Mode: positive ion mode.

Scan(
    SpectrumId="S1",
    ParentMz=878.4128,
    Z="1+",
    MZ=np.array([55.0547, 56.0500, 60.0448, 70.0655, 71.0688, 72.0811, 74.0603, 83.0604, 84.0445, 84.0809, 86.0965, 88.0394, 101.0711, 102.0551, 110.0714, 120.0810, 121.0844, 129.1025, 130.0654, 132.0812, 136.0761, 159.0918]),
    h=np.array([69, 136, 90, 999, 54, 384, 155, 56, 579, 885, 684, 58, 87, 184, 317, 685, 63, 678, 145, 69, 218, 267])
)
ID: Fragments with one fitting formula: 159.0918 C10H11N2+, 136.0761 C8H10NO+, 132.0812 C9H10N+, 130.0654 C9H8N+, 129.1025 C6H13N2O+, 120.0810 C8H10N+, 110.0714 C5H8N3+, 102.0551 C4H8NO2+, 101.0711 C4H9N2O+, 88.0394 C3H6NO2+, 86.0965 C5H12N+, 84.0809 C5H10N+, 84.0445 C4H6NO+, 83.0604 C4H7N2+, 74.0603 C3H8NO+, 72.0811 C4H10N+, 70.0655 C4H8N+, 60.0448 C2H6NO+, 56.0500 C3H6N+, 55.0547 C4H7+. Commonly read as 159.0918 (tryptophan immonium), 136.0761 (tyrosine immonium), 120.0810 (phenylalanine immonium), though other structures fit. Formula: undetermined. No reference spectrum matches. RT 4.6 min.

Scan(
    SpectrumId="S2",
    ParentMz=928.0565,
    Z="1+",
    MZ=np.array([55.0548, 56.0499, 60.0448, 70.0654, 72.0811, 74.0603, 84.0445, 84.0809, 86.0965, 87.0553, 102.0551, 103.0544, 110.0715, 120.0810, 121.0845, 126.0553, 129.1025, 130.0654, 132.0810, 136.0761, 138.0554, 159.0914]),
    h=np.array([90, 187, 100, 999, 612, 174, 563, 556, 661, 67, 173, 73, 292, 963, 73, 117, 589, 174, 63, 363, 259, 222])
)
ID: Fragments with one fitting formula: 159.0914 C10H11N2+, 138.0554 C7H8NO2+, 136.0761 C8H10NO+, 132.0810 C9H10N+, 130.0654 C9H8N+, 129.1025 C6H13N2O+, 126.0553 C6H8NO2+, 120.0810 C8H10N+, 110.0715 C5H8N3+, 103.0544 C8H7+, 102.0551 C4H8NO2+, 87.0553 C3H7N2O+, 86.0965 C5H12N+, 84.0809 C5H10N+, 84.0445 C4H6NO+, 74.0603 C3H8NO+, 72.0811 C4H10N+, 70.0654 C4H8N+, 60.0448 C2H6NO+, 56.0499 C3H6N+, 55.0548 C4H7+. Commonly read as 159.0914 (tryptophan immonium), 136.0761 (tyrosine immonium), 130.0654 (indole methylene), though other structures fit. Formula: undetermined. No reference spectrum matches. RT 4.5 min.

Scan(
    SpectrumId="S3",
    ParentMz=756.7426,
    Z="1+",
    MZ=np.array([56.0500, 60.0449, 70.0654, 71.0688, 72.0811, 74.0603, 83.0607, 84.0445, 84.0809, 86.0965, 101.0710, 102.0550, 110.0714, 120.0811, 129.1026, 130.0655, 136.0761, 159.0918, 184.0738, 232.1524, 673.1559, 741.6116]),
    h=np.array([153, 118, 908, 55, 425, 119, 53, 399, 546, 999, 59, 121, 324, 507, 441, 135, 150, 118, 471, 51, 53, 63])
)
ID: Fragments with one fitting formula: 159.0918 C10H11N2+, 136.0761 C8H10NO+, 130.0655 C9H8N+, 129.1026 C6H13N2O+, 120.0811 C8H10N+, 110.0714 C5H8N3+, 102.0550 C4H8NO2+, 101.0710 C4H9N2O+, 86.0965 C5H12N+, 84.0809 C5H10N+, 84.0445 C4H6NO+, 83.0607 C4H7N2+, 74.0603 C3H8NO+, 72.0811 C4H10N+, 70.0654 C4H8N+, 60.0449 C2H6NO+, 56.0500 C3H6N+. Commonly read as 136.0761 (tyrosine immonium), 120.0811 (phenylalanine immonium), 110.0714 (histidine immonium), though other structures fit. Formula candidates: C47H98NO5+ (68% of fragment height). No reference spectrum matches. RT 4.5 min.

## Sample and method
Sample origin: Homo sapiens
Instrument: Q Exactive
Study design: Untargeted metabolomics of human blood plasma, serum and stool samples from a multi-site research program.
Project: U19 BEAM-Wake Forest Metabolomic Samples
